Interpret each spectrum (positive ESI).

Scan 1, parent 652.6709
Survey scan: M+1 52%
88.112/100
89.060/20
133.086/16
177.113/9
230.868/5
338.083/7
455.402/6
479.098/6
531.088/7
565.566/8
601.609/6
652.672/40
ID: Unassigned. Observed at 21.9 min. CE 21.

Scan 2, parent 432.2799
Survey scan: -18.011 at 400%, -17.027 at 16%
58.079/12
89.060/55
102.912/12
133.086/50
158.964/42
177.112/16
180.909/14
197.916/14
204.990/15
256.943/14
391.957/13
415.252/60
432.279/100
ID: Precursor loses NH3 to 415.252. Composition C18H42NO10+; not identified further. A better scan would help confirm this. Observed at 21.9 min. CE 21.

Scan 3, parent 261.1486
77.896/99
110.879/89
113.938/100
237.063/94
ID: Composition C16H21O3+; not identified further. This ion alone may not settle the call. Observed at 21.9 min. CE 21.

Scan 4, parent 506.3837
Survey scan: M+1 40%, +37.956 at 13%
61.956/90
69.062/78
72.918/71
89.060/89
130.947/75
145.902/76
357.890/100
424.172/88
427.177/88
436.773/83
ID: Best ion formula, uncertain: C30H52NO5+. A better scan would help confirm this. Some main peaks are unassigned, so the spectrum may be mixed. Observed at 21.9 min. CE 21.

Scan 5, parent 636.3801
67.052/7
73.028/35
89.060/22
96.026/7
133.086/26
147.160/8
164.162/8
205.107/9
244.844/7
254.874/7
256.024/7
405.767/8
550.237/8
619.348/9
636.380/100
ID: Assigned ions: 133.086 C6H13O3+, 89.060 C4H9O2+, 73.028 C3H5O2+. Tentatively O=C(O)CCOCCOCCOCCOCCOCCOCCOCCOCCOCCOCCOCCOCCO (C27H54O15, [M+NH4]+). Observed at 21.9 min. CE 21.
Structure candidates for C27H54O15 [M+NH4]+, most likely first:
O=C(O)CCOCCOCCOCCOCCOCCOCCOCCOCCOCCOCCOCCOCCO, p=66%
other, p=34%

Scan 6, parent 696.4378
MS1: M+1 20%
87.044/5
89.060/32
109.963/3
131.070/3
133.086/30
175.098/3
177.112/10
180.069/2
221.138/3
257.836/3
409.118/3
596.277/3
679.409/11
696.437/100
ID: Likely HO-PEG15-OH, OCCOCCOCCOCCOCCOCCOCCOCCOCCOCCOCCOCCOCCOCCOCCO (C30H62O16, [M+NH4]+). Class: Organooxygen compounds. Observed at 21.9 min. CE 21.
Structure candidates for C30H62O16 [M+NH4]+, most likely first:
HO-PEG15-OH, OCCOCCOCCOCCOCCOCCOCCOCCOCCOCCOCCOCCOCCOCCOCCO, p=86%
other, p=14%

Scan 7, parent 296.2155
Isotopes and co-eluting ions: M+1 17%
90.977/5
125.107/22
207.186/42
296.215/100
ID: Ranked ion formulas (unconfirmed): C16H30N3S+ 0.79. Top candidate: [M+H]+ of C16H29N3S. Observed at 21.9 min. CE 21.

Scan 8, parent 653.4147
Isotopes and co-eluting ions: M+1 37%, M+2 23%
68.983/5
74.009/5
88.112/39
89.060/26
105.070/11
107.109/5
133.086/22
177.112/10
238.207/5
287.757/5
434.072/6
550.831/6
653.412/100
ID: Composition C28H62NO15+; not identified further. Class: Organooxygen compounds. The selected precursor is its M+1 isotope peak. Observed at 21.9 min. CE 21.

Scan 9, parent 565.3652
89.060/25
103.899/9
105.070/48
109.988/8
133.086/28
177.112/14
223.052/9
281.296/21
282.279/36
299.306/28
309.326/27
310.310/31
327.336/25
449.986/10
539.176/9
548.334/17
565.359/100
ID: Not annotated. The spectrum may be mixed. Observed at 21.9 min. CE 21.

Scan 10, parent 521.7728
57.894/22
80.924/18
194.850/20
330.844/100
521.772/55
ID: Reads as inorganic or metal-containing ion. Observed at 21.9 min. CE 21.

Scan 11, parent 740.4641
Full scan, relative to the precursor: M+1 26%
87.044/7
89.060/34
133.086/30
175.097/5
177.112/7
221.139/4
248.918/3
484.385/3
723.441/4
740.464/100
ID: Main product ions: 177.112 C8H17O4+, 133.086 C6H13O3+, 89.060 C4H9O2+. Likely HO-PEG16-OH, OCCOCCOCCOCCOCCOCCOCCOCCOCCOCCOCCOCCOCCOCCOCCOCCO (C32H66O17, [M+NH4]+). Class: Organooxygen compounds. Observed at 21.9 min. CE 21.
Structure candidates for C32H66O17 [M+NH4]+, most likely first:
HO-PEG16-OH, OCCOCCOCCOCCOCCOCCOCCOCCOCCOCCOCCOCCOCCOCCOCCOCCO, p=81%
other, p=19%

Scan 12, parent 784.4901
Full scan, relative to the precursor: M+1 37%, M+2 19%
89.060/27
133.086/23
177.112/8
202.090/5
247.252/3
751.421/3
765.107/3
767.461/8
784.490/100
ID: Likely HO-PEG17-OH, OCCOCCOCCOCCOCCOCCOCCOCCOCCOCCOCCOCCOCCOCCOCCOCCOCCO (C34H70O18, [M+NH4]+). Class: Organooxygen compounds. Observed at 21.9 min. CE 21.
Structure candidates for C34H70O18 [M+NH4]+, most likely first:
HO-PEG17-OH, OCCOCCOCCOCCOCCOCCOCCOCCOCCOCCOCCOCCOCCOCCOCCOCCOCCO, p=82%
other, p=18%

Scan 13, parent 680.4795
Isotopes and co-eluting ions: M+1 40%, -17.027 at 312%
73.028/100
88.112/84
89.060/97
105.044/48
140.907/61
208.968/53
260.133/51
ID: Composition C42H67NO4P+; not identified further. This ion alone may not settle the call. Observed at 21.9 min. CE 21.

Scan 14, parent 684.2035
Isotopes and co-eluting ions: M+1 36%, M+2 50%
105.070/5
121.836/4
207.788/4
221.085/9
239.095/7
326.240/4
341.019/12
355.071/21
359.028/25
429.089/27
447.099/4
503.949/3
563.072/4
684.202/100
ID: Reads as siloxane background ion. Observed at 22.0 min. CE 21.

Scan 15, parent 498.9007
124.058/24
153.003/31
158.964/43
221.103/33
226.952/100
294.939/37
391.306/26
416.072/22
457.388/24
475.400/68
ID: Reads as salt cluster ion (C7H3O10F6Na6+). Observed at 22.0 min. CE 21.

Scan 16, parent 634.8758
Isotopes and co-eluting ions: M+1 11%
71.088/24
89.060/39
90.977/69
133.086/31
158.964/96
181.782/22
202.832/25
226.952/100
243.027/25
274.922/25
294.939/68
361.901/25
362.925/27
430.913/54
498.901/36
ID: Reads as inorganic or metal-containing ion. Observed at 22.0 min. CE 21.

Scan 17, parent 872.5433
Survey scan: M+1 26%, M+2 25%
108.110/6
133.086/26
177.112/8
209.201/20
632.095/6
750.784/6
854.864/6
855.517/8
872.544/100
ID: Precursor loses NH3 to 855.517. Observed at 22.0 min. CE 21.

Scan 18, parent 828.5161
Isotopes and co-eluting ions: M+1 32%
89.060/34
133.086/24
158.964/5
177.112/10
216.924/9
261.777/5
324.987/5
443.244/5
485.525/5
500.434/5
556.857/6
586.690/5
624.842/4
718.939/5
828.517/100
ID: Tentatively OCCOCCOCCOCCOCCOCCOCCOCCOCCOCCOCCOCCOCCOCCOCCOCCOCCOCCO (C36H74O19, [M+NH4]+). Observed at 22.0 min. CE 21.
Structure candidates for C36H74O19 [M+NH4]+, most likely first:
OCCOCCOCCOCCOCCOCCOCCOCCOCCOCCOCCOCCOCCOCCOCCOCCOCCOCCO, p=66%
other, p=34%

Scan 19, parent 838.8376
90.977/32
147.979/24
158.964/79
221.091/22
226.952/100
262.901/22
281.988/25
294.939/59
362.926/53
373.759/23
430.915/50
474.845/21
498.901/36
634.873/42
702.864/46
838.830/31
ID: Reads as salt cluster ion (C12H8O20F6Na11+). Observed at 22.0 min. CE 21.

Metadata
Organism: Homo sapiens; human cytomegalovirus
Mass spectrometer: Thermo Orbitrap Exploris 240
Preparation in this study: Cells scraped in cold 50% methanol, two chloroform extractions, dried under nitrogen, resuspended in chloroform:methanol:isopropanol 1:1:1. Reversed-phase Kinetex C18 LC, Orbitrap Exploris 240, positive mode.
Study design: Human foreskin fibroblasts infected with HCMV were treated with the viral DNA synthesis inhibitor phosphonoacetic acid or water vehicle. The study tests whether late viral gene expression is required for the increase in phosphatidylcholine lipids seen in infection.
Sample metadata: dose: 100 ug/mL; treatment: HCMV infection with phosphonoacetic acid; material: cultured primary fibroblast cells; strain: primary human foreskin fibroblasts (HFF); method: positive mode, reversed phase C18; time: 72 hours post infection
Title: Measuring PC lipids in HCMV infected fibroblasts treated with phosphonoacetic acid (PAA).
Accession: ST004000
